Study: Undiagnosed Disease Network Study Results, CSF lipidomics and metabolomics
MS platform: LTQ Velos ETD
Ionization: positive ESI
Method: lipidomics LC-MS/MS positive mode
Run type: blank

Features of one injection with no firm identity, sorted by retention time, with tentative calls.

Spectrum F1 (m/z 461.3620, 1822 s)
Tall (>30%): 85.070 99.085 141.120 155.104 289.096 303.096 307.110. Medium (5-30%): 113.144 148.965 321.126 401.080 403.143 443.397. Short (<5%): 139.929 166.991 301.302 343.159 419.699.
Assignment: Tentative composition C29H49O4+. Another ion of the same compound would help confirm this. Much of the strong signal is not assigned to this ion.

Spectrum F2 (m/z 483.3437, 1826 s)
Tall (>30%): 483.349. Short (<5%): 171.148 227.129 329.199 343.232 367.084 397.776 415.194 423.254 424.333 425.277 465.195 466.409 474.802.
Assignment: Tentative composition C29H48NaO4+. Another ion of the same compound would help confirm this.

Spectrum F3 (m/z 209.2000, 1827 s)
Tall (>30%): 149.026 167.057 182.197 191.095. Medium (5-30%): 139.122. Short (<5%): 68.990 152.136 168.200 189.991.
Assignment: Tentative composition C13H25N2+. A better scan would help confirm this. Much of the strong signal is not assigned to this ion.

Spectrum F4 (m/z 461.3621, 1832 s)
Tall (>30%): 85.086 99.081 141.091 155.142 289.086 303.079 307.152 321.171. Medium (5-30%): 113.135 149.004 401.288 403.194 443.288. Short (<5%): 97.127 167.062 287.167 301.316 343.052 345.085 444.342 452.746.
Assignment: Tentative composition C29H49O4+. Another ion of the same compound would help confirm this. Much of the strong signal is not assigned to this ion.

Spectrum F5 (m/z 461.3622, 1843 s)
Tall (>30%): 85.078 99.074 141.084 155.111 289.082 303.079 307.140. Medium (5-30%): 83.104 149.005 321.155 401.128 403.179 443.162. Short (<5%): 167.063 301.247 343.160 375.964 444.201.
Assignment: Tentative composition C29H49O4+. Another ion of the same compound would help confirm this. Much of the strong signal is not assigned to this ion.

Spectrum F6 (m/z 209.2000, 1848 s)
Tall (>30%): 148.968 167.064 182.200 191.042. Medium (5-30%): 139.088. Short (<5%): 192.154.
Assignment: Tentative composition C13H25N2+. A better scan would help confirm this. Much of the strong signal is not assigned to this ion.

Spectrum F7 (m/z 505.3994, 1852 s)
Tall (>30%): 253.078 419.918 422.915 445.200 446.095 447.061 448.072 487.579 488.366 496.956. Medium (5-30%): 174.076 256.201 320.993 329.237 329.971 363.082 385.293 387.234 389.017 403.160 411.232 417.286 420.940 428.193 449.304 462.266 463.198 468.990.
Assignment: Tentative composition C30H53N2O4+. A better scan would help confirm this. Much of the strong signal is not assigned to this ion.

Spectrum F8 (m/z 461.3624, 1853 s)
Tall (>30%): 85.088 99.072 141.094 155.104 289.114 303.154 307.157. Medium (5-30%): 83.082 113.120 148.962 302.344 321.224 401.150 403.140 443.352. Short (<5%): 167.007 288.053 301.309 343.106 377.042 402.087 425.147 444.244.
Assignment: Tentative composition C29H49O4+. Another ion of the same compound would help confirm this. Much of the strong signal is not assigned to this ion.
